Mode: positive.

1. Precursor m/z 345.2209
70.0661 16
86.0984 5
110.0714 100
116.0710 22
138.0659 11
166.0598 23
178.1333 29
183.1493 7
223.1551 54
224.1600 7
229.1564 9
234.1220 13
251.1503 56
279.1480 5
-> Likely magnesium adduct ion: MgC13H34N2O5Na+. RT 202 s.

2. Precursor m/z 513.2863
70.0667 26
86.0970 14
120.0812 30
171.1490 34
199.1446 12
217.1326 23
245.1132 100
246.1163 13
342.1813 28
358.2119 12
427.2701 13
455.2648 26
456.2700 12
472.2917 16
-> By mass alone: 120.0812 C8H10N+, 86.0970 C5H12N+. Commonly read as 120.0812 (phenylalanine immonium), though other structures fit. No formula scored well. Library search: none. RT 203 s.

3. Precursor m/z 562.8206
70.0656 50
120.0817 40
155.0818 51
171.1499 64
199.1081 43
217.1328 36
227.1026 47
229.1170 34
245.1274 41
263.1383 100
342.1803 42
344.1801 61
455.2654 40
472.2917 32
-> By mass alone: 171.1499 C9H19N2O+, 120.0817 C8H10N+, 70.0656 C4H8N+. Commonly read as 120.0817 (phenylalanine immonium), 70.0656 (proline immonium), though other structures fit. No formula scored well. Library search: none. RT 203 s.

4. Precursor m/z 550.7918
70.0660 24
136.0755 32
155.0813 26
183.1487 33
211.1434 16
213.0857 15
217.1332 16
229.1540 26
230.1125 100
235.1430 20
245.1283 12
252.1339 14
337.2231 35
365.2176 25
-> By mass alone: 70.0660 C4H8N+. Commonly read as 70.0660 (proline immonium), though other structures fit. No formula scored well. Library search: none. RT 206 s.

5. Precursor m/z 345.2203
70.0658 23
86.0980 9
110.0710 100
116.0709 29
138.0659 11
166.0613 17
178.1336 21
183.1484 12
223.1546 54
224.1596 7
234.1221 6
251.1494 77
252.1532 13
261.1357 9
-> Likely magnesium adduct ion: MgC13H34N2O5Na+. RT 207 s.

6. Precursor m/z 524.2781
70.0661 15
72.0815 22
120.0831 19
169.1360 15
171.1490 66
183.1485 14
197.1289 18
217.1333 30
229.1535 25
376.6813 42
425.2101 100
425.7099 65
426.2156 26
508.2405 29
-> By mass alone: 72.0815 C4H10N+, 70.0661 C4H8N+. No formula scored well. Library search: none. RT 208 s.

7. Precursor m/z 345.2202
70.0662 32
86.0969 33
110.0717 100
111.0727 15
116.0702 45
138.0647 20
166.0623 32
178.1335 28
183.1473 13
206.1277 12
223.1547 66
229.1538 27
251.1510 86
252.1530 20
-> By mass alone: 116.0702 C5H10NO2+, 86.0969 C5H12N+, 70.0662 C4H8N+. Commonly read as 86.0969 (leucine or isoleucine immonium), 70.0662 (proline immonium), though other structures fit. Formula candidates: C17H33N2O3S+ (score 0.15, explains 64%). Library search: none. RT 208 s.

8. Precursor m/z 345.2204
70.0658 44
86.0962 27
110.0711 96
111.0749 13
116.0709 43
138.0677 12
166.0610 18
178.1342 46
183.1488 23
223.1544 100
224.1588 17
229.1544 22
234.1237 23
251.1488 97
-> Likely magnesium adduct ion: MgC13H34N2O5Na+. RT 210 s.

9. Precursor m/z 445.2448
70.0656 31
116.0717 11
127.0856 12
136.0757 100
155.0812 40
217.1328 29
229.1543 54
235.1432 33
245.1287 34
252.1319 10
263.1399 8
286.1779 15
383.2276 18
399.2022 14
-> Mass differences fit C2H6O to 399.2022. By mass alone: 70.0656 C4H8N+. Commonly read as 70.0656 (proline immonium), though other structures fit. No formula scored well. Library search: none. RT 211 s.

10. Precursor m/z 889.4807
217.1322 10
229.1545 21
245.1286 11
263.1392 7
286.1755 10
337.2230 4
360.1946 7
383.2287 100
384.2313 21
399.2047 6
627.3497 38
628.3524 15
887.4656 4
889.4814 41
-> Tentatively CCC(C)C(NC(=O)C1CCCN1C(=O)CNC(=O)C1CCCN1C(=O)C(Cc1ccccc1)NC(=O)C1CCCN1C(=O)C(Cc1ccc(O)cc1)NC(=O)C(N)C(C)C)C(=O)O or a related isomer (C46H64N8O10, [M+H]+). RT 212 s.
Structure candidates for C46H64N8O10 [M+H]+, most likely first: CCC(C)C(NC(=O)C1CCCN1C(=O)CNC(=O)C1CCCN1C(=O)C(Cc1ccccc1)NC(=O)C1CCCN1C(=O)C(Cc1ccc(O)cc1)NC(=O)C(N)C(C)C)C(=O)O (0.38); none of these (0.62)

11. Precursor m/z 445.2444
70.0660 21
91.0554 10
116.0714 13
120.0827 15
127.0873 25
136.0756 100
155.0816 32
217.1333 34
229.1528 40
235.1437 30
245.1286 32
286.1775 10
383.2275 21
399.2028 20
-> Mass differences fit C2H6O to 399.2028. By mass alone: 127.0873 C6H11N2O+, 116.0714 C5H10NO2+, 70.0660 C4H8N+. Commonly read as 70.0660 (proline immonium), though other structures fit. No formula scored well. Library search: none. RT 213 s.

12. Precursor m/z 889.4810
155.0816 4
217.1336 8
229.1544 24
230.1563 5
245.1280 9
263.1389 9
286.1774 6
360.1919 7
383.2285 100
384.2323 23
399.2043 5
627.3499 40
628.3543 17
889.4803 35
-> Tentatively CCC(C)C(NC(=O)C1CCCN1C(=O)CNC(=O)C1CCCN1C(=O)C(Cc1ccccc1)NC(=O)C1CCCN1C(=O)C(Cc1ccc(O)cc1)NC(=O)C(N)C(C)C)C(=O)O or a related isomer (C46H64N8O10, [M+H]+). RT 213 s.
Structure candidates for C46H64N8O10 [M+H]+, most likely first: CCC(C)C(NC(=O)C1CCCN1C(=O)CNC(=O)C1CCCN1C(=O)C(Cc1ccccc1)NC(=O)C1CCCN1C(=O)C(Cc1ccc(O)cc1)NC(=O)C(N)C(C)C)C(=O)O (0.38); none of these (0.62)

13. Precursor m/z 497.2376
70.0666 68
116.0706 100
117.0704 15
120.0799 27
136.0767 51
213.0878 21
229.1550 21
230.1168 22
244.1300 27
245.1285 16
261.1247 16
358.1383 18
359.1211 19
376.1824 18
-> By mass alone: 136.0767 C8H10NO+, 117.0704 C9H9+, 116.0706 C5H10NO2+. Commonly read as 136.0767 (tyrosine immonium), though other structures fit. No formula scored well. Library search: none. RT 213 s.

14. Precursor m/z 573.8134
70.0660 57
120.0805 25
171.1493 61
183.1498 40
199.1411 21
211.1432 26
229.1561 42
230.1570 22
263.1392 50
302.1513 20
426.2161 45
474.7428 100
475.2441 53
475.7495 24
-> By mass alone: 120.0805 C8H10N+, 70.0660 C4H8N+. Commonly read as 120.0805 (phenylalanine immonium), 70.0660 (proline immonium), though other structures fit. No formula scored well. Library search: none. RT 215 s.

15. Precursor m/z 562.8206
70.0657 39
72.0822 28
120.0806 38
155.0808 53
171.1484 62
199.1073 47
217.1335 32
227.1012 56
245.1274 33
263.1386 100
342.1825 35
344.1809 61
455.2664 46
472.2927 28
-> By mass alone: 120.0806 C8H10N+, 70.0657 C4H8N+. Commonly read as 120.0806 (phenylalanine immonium), 70.0657 (proline immonium), though other structures fit. No formula scored well. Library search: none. RT 216 s.

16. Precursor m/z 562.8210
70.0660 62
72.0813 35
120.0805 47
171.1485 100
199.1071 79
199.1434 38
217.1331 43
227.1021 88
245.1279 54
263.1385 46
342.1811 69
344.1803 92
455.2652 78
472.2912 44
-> By mass alone: 120.0805 C8H10N+, 72.0813 C4H10N+, 70.0660 C4H8N+. Commonly read as 120.0805 (phenylalanine immonium), 70.0660 (proline immonium), though other structures fit. No formula scored well. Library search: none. RT 217 s.

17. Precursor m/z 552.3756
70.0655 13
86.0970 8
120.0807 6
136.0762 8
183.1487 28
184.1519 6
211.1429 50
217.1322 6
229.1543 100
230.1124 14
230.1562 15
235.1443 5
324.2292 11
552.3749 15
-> C28H50N5O6+; most likely C28H49N5O6 as [M+H]+. No structure assigned. RT 218 s.
Structure candidates for C28H49N5O6 [M+H]+, most likely first: CC(C)CC(N)C(=O)N1CCCC1C(=O)NC(CC(C)C)C(=O)N1CCCC1C(=O)NC(CC(C)C)C(=O)O (0.11); CCC(C)C(N)C(=O)N1CCCC1C(=O)NC(C(=O)N1CCCC1C(=O)NC(C(=O)O)C(C)CC)C(C)CC (in silico) (0.04); none of these (0.85)

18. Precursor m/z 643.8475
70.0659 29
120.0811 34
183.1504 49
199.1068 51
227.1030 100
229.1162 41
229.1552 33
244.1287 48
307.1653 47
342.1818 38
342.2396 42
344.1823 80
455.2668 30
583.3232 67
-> By mass alone: 120.0811 C8H10N+, 70.0659 C4H8N+. Commonly read as 120.0811 (phenylalanine immonium), 70.0659 (proline immonium), though other structures fit. No formula scored well. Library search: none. RT 218 s.

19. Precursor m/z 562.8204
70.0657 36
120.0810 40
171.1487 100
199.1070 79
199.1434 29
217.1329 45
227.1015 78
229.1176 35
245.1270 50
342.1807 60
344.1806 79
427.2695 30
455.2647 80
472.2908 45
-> By mass alone: 120.0810 C8H10N+, 70.0657 C4H8N+. Commonly read as 120.0810 (phenylalanine immonium), 70.0657 (proline immonium), though other structures fit. No formula scored well. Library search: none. RT 219 s.

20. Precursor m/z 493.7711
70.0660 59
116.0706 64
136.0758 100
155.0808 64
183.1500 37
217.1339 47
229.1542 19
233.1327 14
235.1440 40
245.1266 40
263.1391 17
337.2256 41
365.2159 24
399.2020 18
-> By mass alone: 116.0706 C5H10NO2+, 70.0660 C4H8N+. Commonly read as 70.0660 (proline immonium), though other structures fit. No formula scored well. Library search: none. RT 222 s.

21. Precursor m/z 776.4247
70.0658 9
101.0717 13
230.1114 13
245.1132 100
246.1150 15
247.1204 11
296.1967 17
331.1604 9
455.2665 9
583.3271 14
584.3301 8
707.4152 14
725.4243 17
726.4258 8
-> By mass alone: 101.0717 C4H9N2O+, 70.0658 C4H8N+. No formula scored well. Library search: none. RT 228 s.

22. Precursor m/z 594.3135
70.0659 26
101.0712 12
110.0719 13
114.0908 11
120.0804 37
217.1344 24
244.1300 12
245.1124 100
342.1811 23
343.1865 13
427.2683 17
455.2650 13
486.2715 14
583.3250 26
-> By mass alone: 120.0804 C8H10N+, 101.0712 C4H9N2O+, 70.0659 C4H8N+. Commonly read as 120.0804 (phenylalanine immonium), 70.0659 (proline immonium), though other structures fit. No formula scored well. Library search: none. RT 228 s.

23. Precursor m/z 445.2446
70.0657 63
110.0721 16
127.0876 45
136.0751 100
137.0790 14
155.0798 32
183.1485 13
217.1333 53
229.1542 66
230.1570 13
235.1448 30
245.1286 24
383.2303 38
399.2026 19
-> Mass differences fit C2H6O to 399.2026. By mass alone: 127.0876 C6H11N2O+, 70.0657 C4H8N+. Commonly read as 70.0657 (proline immonium), though other structures fit. No formula scored well. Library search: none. RT 229 s.

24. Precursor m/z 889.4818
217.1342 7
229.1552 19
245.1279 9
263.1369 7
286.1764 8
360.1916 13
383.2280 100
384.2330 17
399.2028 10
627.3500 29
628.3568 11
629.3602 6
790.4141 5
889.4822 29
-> Tentatively CCC(C)C(NC(=O)C1CCCN1C(=O)CNC(=O)C1CCCN1C(=O)C(Cc1ccccc1)NC(=O)C1CCCN1C(=O)C(Cc1ccc(O)cc1)NC(=O)C(N)C(C)C)C(=O)O or a related isomer (C46H64N8O10, [M+H]+). RT 229 s.
Structure candidates for C46H64N8O10 [M+H]+, most likely first: CCC(C)C(NC(=O)C1CCCN1C(=O)CNC(=O)C1CCCN1C(=O)C(Cc1ccccc1)NC(=O)C1CCCN1C(=O)C(Cc1ccc(O)cc1)NC(=O)C(N)C(C)C)C(=O)O (0.38); none of these (0.62)

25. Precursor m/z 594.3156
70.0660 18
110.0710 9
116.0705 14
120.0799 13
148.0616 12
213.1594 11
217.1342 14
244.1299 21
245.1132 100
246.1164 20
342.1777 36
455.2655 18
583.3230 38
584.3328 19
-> By mass alone: 116.0705 C5H10NO2+, 70.0660 C4H8N+. Commonly read as 70.0660 (proline immonium), though other structures fit. No formula scored well. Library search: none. RT 230 s.

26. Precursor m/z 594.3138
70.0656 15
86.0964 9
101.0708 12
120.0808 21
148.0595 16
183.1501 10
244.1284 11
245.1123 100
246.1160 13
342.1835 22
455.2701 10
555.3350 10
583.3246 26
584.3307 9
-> Tentative composition C27H48NO13+. The call may need more than this one scan. Much of the strong signal is not assigned to this ion. RT 230 s.

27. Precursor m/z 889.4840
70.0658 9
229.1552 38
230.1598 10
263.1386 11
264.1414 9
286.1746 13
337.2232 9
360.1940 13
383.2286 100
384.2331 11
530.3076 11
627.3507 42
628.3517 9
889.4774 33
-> Tentatively CCC(C)C(NC(=O)C1CCCN1C(=O)CNC(=O)C1CCCN1C(=O)C(Cc1ccccc1)NC(=O)C1CCCN1C(=O)C(Cc1ccc(O)cc1)NC(=O)C(N)C(C)C)C(=O)O or a related isomer (C46H64N8O10, [M+H]+). RT 231 s.
Structure candidates for C46H64N8O10 [M+H]+, most likely first: CCC(C)C(NC(=O)C1CCCN1C(=O)CNC(=O)C1CCCN1C(=O)C(Cc1ccccc1)NC(=O)C1CCCN1C(=O)C(Cc1ccc(O)cc1)NC(=O)C(N)C(C)C)C(=O)O (0.38); none of these (0.62)

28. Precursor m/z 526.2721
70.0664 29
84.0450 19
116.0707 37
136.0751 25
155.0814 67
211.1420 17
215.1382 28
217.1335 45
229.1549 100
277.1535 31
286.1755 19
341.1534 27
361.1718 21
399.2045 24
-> By mass alone: 116.0707 C5H10NO2+, 84.0450 C4H6NO+. Commonly read as 84.0450 (glutamate or glutamine fragment), though other structures fit. No formula scored well. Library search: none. RT 232 s.

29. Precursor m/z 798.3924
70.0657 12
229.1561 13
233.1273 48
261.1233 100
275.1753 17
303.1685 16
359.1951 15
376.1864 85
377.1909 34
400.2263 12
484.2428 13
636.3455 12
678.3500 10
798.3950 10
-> C40H56N5O12+; most likely C40H55N5O12 as [M+H]+. No structure assigned. RT 235 s.
Structure candidates for C40H55N5O12 [M+H]+, most likely first: CC(C)CC(NC(=O)C(Cc1ccccc1)NCC(=O)C(O)C(O)C(O)CO)C(=O)N1CCCC1C(=O)NC(Cc1ccc(O)cc1)C(=O)N1CCCC1C(=O)O (in silico) (0.11); none of these (0.89)

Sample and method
MS platform: impact
Sample metadata: setting: static 24-well plate, 37 C; medium: LB; time: 72 h; run type: medium control
Data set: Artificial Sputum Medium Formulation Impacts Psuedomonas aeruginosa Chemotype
